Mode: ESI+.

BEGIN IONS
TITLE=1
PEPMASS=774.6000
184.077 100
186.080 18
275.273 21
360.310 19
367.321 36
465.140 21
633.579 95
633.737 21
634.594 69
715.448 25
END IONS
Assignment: Tentative composition C43H85NO8P+. Likely class: Glycerophospholipids. Retention time: 9.1 min.
Peak formulas, by exact mass: 634.594 = C37H81NO4P+; 633.579 = C41H77O4+; 367.321 = C23H43O3+; 360.310 = C20H42NO4+; 275.273 = C20H35+

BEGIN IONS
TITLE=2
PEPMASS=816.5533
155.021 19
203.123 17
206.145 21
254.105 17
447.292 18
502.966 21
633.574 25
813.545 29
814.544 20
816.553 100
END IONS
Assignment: Tentative composition C47H79NO8P+. Retention time: 10.6 min.

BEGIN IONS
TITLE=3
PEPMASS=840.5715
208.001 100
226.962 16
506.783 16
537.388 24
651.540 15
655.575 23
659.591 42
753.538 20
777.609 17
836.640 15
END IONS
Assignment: A weak lead: PS 38:1, C44H84NO10P, [M+Na]+. Retention time: 13.3 min.
Peak formulas, by exact mass: 753.538 = C41H79NaO8P+ loss of C3H5NO2; 537.388 = C28H58O7P+

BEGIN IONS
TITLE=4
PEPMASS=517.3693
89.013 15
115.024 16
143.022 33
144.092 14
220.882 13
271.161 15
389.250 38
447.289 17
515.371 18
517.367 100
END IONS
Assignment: Not annotated. Retention time: 7.7 min.

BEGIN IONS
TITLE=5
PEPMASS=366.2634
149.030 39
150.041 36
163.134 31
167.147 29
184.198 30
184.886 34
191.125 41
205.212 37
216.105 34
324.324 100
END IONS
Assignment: Ion formula C21H36NO4+; adduct and structure open. A better scan would help confirm this. Much of the strong signal is not assigned to this ion. Retention time: 9.8 min.

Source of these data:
Sample origin: Mus musculus
Instrument: maXis
Sample: genotype: germ free; extract: ethanol-water (9:1); health: healthy; method: extraction ethanol-water (9:1); C18 positive ESI; sex: female
Data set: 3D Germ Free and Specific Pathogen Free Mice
